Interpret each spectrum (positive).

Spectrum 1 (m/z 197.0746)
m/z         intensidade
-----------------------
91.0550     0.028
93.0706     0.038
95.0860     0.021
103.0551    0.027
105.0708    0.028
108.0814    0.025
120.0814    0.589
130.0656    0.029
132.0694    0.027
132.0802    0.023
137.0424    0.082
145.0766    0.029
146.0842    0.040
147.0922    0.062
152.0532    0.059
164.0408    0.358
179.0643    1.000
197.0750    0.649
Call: Losses from the precursor: H2O to 179.0643. Tentative formulas, best first: C9H13N2OS+, score 0.83. The first would be C9H12N2OS as [M+H]+. If C9H13N2OS+: assigned ions: 179.0643 C9H11N2S+, 152.0532 C8H10NS+, 147.0922 C9H11N2+, 137.0424 C8H9S+, 120.0814 C8H10N+. It comes off at 2.3 min.

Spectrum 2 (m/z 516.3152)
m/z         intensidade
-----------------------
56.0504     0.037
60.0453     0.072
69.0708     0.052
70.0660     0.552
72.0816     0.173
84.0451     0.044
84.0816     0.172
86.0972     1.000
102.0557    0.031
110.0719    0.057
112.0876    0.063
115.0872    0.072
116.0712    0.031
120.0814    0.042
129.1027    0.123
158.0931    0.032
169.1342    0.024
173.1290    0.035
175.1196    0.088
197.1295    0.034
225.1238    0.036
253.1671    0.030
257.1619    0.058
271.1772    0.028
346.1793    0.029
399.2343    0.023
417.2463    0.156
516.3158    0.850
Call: Ion C22H42N7O7+, likely [M+H]+ of C22H41N7O7; structure open. A better scan would help confirm this. It comes off at 2.3 min.
Assigned peaks: 516.3158 precursor; 417.2463 C17H33N6O6+ (loss of C5H9NO); 257.1619 C11H21N4O3+; 175.1196 C6H15N4O2+; 129.1027 C6H13N2O+; 120.0814 C8H10N+; 115.0872 C5H11N2O+; 112.0876 C5H10N3+; 110.0719 C5H8N3+; 86.0972 C5H12N+; 84.0816 C5H10N+; 84.0451 C4H6NO+; 72.0816 C4H10N+; 70.0660 C4H8N+; 69.0708 C5H9+; 60.0453 C2H6NO+

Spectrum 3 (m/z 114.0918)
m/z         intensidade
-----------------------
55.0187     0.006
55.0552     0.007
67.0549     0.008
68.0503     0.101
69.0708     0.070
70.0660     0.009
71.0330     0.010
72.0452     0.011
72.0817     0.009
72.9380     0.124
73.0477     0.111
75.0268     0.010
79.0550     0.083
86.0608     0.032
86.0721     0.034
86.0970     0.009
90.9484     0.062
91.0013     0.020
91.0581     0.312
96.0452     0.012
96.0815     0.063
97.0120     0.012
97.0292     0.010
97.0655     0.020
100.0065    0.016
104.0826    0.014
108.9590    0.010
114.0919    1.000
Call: Ion C6H12NO+, likely [M+H]+ of C6H11NO; structure open. It comes off at 2.3 min.

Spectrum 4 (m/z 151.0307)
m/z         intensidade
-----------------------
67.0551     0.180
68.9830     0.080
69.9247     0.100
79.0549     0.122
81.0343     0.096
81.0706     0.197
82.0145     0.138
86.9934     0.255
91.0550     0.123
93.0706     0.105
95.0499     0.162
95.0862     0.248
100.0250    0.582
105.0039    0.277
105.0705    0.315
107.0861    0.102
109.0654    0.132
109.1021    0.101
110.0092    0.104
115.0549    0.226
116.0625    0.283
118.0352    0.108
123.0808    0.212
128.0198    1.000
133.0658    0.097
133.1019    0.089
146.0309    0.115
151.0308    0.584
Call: Composition C9H8Cl+; not identified further. A better scan would help confirm this. Some main peaks are unassigned, so the spectrum may be mixed. It comes off at 2.3 min.

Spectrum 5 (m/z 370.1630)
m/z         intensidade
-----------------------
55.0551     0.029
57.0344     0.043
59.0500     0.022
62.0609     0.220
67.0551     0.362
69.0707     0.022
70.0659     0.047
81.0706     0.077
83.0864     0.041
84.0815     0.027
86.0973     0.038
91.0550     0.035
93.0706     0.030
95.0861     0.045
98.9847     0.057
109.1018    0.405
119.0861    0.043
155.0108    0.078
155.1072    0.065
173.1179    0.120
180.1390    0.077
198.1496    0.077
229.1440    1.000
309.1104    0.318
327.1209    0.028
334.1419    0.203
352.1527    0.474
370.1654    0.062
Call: A weak lead: LPE 9:1;O, C14H28NO8P, [M+H]+. It comes off at 2.3 min.
Assigned peaks: 370.1654 precursor; 352.1527 C14H27NO7P+ (loss of H2O); 334.1419 C14H25NO6P+ (loss of 2 H2O); 309.1104 C12H22O7P+ (loss of C2H7NO); 229.1440 C12H21O4+; 198.1496 C11H20NO2+; 180.1390 C11H18NO+; 173.1179 C9H17O3+; 155.1072 C9H15O2+; 155.0108 C3H8O5P+; 119.0861 C9H11+; 109.1018 C8H13+; 98.9847 H4O4P+; 95.0861 C7H11+; 83.0864 C6H11+; 81.0706 C6H9+; 70.0659 C4H8N+; 67.0551 C5H7+; 62.0609 C2H8NO+; 57.0344 C3H5O+

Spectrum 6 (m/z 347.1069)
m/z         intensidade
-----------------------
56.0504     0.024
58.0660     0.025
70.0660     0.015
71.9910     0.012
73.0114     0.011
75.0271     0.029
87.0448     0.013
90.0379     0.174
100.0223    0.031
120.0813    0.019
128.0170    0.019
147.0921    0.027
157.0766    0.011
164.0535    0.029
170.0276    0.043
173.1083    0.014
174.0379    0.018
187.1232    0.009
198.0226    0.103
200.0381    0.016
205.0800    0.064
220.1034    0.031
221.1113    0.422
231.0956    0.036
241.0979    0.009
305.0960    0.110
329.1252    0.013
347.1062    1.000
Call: Fragments with one fitting formula: 147.0921 C9H11N2+, 58.0660 C3H8N+, 56.0504 C3H6N+. Tentative formulas, best first: C17H19N2O4S+, score 0.14. It comes off at 2.3 min.

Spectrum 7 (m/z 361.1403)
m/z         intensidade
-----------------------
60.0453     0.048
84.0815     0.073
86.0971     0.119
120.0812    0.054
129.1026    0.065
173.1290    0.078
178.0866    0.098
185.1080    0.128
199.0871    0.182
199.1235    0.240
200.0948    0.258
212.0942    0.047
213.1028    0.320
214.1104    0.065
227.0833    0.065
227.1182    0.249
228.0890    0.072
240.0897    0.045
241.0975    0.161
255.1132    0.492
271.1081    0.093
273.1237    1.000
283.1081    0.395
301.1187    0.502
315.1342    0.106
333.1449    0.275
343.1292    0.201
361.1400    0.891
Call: Ion C18H21N2O6+, likely [M+H]+ of C18H20N2O6; structure open. It comes off at 2.3 min.

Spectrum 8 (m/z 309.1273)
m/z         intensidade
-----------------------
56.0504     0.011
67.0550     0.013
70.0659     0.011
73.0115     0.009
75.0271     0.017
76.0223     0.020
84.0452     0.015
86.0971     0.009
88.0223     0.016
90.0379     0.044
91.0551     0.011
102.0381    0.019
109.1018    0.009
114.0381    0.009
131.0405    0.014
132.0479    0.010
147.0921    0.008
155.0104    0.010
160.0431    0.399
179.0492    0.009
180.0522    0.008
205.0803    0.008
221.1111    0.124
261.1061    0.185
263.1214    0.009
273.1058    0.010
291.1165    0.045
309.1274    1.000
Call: Best ion formula, uncertain: C15H21N2O3S+. It comes off at 2.3 min.
Assigned peaks: 309.1274 precursor; 261.1061 C14H17N2OS+ (loss of CH4O2); 221.1111 C12H17N2S+ (loss of C3H4O3); 160.0431 C6H10NO2S+; 102.0381 C4H8NS+; 90.0379 C3H8NS+; 76.0223 C2H6NS+; 75.0271 C3H7S+

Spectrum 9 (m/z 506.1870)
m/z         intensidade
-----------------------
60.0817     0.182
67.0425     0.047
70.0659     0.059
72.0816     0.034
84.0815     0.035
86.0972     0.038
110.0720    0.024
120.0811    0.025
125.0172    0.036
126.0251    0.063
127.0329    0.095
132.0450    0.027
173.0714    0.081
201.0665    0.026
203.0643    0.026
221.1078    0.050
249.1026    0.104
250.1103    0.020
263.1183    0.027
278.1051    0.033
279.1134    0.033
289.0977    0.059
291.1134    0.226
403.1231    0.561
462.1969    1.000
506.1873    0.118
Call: Fragments with one fitting formula: 70.0659 C4H8N+, 60.0817 C3H10N+. It comes off at 2.3 min.

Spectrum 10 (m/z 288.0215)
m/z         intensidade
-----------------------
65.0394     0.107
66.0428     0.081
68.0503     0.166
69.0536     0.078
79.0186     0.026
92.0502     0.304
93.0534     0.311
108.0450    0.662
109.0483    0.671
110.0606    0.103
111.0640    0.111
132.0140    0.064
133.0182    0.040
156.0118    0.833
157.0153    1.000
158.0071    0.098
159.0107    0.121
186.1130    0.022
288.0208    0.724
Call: Best ion formula, uncertain: C10H11ClN3O3S+. A better scan would help confirm this. It comes off at 2.4 min.
Assigned peaks: 288.0208 precursor; 159.0107 C4H5N3O2S+•; 156.0118 C6H6NO2S+; 110.0606 C6H8NO+; 108.0450 C6H6NO+; 92.0502 C6H6N+; 68.0503 C4H6N+; 65.0394 C5H5+

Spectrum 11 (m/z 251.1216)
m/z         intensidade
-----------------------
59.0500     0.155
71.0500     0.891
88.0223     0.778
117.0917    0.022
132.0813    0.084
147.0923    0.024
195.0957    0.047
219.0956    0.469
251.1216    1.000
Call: Tentative formulas, best first: C13H19N2OS+, score 0.70. The first would be C13H18N2OS as [M+H]+. If C13H19N2OS+: peaks explained: 219.0956 C12H15N2S+, 195.0957 C10H15N2S+, 132.0813 C9H10N+, 88.0223 C3H6NS+, 71.0500 C4H7O+, 59.0500 C3H7O+. It comes off at 2.4 min.

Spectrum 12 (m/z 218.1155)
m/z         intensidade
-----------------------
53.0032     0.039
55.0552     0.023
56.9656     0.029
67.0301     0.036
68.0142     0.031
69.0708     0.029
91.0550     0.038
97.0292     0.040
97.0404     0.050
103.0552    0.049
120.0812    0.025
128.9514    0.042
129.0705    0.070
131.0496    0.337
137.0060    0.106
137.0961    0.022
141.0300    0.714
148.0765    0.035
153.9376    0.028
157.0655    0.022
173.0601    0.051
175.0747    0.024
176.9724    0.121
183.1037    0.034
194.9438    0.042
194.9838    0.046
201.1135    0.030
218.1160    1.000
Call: Composition C11H17NNaO2+; not identified further. This ion alone may not settle the call. It comes off at 2.4 min.

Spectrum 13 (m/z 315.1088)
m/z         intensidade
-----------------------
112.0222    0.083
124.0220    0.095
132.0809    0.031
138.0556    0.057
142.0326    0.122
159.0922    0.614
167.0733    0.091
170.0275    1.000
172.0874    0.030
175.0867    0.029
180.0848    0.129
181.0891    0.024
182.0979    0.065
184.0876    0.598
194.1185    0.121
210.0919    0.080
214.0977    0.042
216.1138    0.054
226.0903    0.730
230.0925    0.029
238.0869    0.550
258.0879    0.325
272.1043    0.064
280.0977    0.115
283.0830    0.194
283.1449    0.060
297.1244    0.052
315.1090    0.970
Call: Fragments with one fitting formula: 159.0922 C10H11N2+, 138.0556 C7H8NO2+. Commonly read as 159.0922 (tryptophan immonium), though other structures fit. It comes off at 2.4 min.

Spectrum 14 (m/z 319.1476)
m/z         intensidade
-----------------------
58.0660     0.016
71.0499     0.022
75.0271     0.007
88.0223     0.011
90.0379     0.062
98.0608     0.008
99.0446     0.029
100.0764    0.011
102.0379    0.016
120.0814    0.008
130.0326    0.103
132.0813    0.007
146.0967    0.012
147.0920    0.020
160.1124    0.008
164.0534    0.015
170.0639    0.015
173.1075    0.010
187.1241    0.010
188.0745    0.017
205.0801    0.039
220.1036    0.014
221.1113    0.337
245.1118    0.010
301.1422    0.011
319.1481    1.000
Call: Tentative formulas, best first: C17H23N2O2S+, score 0.61. The first would be C17H22N2O2S as [M+H]+. If C17H23N2O2S+: fragment formulas: 221.1113 C12H17N2S+, 205.0801 C11H13N2S+, 188.0745 C8H14NO2S+, 170.0639 C8H12NOS+, 164.0534 C9H10NS+, 147.0920 C9H11N2+, 130.0326 C5H8NOS+, 102.0379 C4H8NS+, 99.0446 C5H7O2+, 90.0379 C3H8NS+, 71.0499 C4H7O+, 58.0660 C3H8N+. It comes off at 2.4 min.

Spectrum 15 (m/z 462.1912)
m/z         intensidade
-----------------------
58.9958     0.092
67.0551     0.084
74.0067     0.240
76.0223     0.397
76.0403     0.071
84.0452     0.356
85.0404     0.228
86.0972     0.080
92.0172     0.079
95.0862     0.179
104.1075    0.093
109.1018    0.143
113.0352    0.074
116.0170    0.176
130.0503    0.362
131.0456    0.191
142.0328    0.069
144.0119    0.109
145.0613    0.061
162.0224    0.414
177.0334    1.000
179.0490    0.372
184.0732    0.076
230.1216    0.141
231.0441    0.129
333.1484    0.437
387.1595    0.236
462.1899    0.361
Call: Ion C19H32N3O8S+, likely [M+H]+ of C19H31N3O8S; structure open. Class: Carboxylic acids and derivatives. It comes off at 2.4 min.
Chance of each structure for C19H31N3O8S [M+H]+: CCCCCC1OC(=O)CC1SCC(NC(=O)CCC(N)C(=O)O)C(=O)NCC(=O)O (in silico): 8%; CCCCC=CC(CC(=O)O)SCC(NC(=O)CCC(N)C(=O)O)C(=O)NCC(=O)O (in silico): 3%; something else: 89%
Assigned peaks: 462.1899 precursor; 387.1595 C17H27N2O6S+ (loss of C2H5NO2); 333.1484 C14H25N2O5S+; 230.1216 C11H20NO2S+; 184.0732 C7H10N3O3+; 179.0490 C5H11N2O3S+; 177.0334 C5H9N2O3S+; 162.0224 C5H8NO3S+; 145.0613 C5H9N2O3+; 144.0119 C5H6NO2S+; 142.0328 C6H8NOS+; 131.0456 C4H7N2O3+; 130.0503 C5H8NO3+; 116.0170 C4H6NOS+; 113.0352 C4H5N2O2+; 109.1018 C8H13+; 104.1075 C5H14NO+; 95.0862 C7H11+; 92.0172 C2H6NOS+; 86.0972 C5H12N+; 85.0404 C3H5N2O+; 84.0452 C4H6NO+; 76.0403 C2H6NO2+; 76.0223 C2H6NS+; 74.0067 C2H4NS+; 67.0551 C5H7+; 58.9958 C2H3S+

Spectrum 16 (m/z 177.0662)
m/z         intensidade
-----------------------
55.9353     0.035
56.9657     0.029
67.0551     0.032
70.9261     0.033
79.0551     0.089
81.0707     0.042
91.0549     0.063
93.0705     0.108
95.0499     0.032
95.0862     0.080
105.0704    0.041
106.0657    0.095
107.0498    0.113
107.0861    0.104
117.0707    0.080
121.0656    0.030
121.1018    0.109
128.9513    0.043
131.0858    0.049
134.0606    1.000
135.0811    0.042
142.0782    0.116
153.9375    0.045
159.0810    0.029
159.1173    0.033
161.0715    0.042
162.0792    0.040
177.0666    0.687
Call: [M+H]+ of C9H8N2O2; best candidate, uncertain: Pemoline, NC1=NC(=O)C(c2ccccc2)O1. It comes off at 2.4 min.
Chance of each structure for C9H8N2O2 [M+H]+: Pemoline, NC1=NC(=O)C(c2ccccc2)O1: 53%; something else: 47%
Assigned peaks: 177.0666 precursor; 134.0606 C8H8NO+ (loss of HNCO); 107.0498 C7H7O+ (loss of C2H2N2O); 106.0657 C7H8N+ (loss of C2HNO2); 105.0704 C8H9+ (loss of CN2O2); 93.0705 C7H9+ (loss of C2N2O2); 91.0549 C7H7+ (loss of C2H2N2O2); 81.0707 C6H9+ (loss of C3N2O2); 79.0551 C6H7+ (loss of C3H2N2O2)

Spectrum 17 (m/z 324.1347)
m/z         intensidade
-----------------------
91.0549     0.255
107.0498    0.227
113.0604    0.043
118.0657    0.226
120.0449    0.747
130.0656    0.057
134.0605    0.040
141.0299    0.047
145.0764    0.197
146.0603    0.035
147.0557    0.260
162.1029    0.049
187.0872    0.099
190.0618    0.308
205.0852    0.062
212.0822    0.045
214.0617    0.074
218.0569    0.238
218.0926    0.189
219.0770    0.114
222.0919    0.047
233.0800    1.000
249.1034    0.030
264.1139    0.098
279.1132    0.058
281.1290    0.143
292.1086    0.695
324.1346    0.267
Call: Best ion formula, uncertain: C18H18N3O3+. A better scan would help confirm this. It comes off at 2.4 min.
Assigned peaks: 324.1346 precursor; 292.1086 C17H14N3O2+ (loss of CH4O); 281.1290 C17H17N2O2+ (loss of HNCO); 279.1132 C17H15N2O2+ (loss of CH3NO); 264.1139 C16H14N3O+ (loss of C2H4O2); 233.0800 C11H11N3O3+•; 222.0919 C15H12NO+; 219.0770 C11H11N2O3+; 218.0569 C10H8N3O3+; 214.0617 C11H8N3O2+; 212.0822 C12H10N3O+; 190.0618 C9H8N3O2+; 187.0872 C11H11N2O+; 162.1029 C9H12N3+; 147.0557 C8H7N2O+; 145.0764 C9H9N2+; 141.0299 C5H5N2O3+; 134.0605 C8H8NO+; 130.0656 C9H8N+; 120.0449 C7H6NO+; 118.0657 C8H8N+; 113.0604 C6H9O2+; 107.0498 C7H7O+; 91.0549 C7H7+

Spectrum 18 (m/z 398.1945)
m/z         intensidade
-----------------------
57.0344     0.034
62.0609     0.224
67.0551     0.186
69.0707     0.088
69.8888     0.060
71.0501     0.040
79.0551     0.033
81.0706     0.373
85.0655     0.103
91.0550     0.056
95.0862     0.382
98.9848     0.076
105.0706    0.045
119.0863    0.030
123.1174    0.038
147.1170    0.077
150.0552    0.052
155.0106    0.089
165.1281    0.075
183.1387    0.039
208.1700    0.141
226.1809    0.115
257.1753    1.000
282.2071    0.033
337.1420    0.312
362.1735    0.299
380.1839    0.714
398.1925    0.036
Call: Fragments with one fitting formula: 147.1170 C11H15+, 95.0862 C7H11+, 91.0550 C7H7+, 85.0655 C5H9O+, 81.0706 C6H9+, 69.0707 C5H9+, 67.0551 C5H7+, 62.0609 C2H8NO+. Tentative formulas, best first: C16H33NO8P+, score 0.35; C21H29NNaO5+, score 0.09. It comes off at 2.4 min.

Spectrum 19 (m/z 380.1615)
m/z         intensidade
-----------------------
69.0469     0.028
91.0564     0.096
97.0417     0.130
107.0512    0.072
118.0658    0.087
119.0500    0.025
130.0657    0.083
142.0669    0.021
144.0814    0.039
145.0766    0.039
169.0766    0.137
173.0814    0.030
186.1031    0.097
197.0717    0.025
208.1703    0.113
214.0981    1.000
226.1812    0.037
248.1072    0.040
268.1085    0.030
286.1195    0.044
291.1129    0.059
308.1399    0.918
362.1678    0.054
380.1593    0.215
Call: Fragments with one fitting formula: 130.0657 C9H8N+, 118.0658 C8H8N+. It comes off at 2.4 min.

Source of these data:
Organism: Mus musculus
Acquired on: Q Exactive Plus
Sample: treatment: uninfected control; latitude and longitude as deposited: 35.19 N, 97.44 W; extract: methanol-water then dichloromethane-methanol; health: healthy; method: C8 reverse phase, positive polarity, ddMS2, Q Exactive Plus; material: lung tissue
Title: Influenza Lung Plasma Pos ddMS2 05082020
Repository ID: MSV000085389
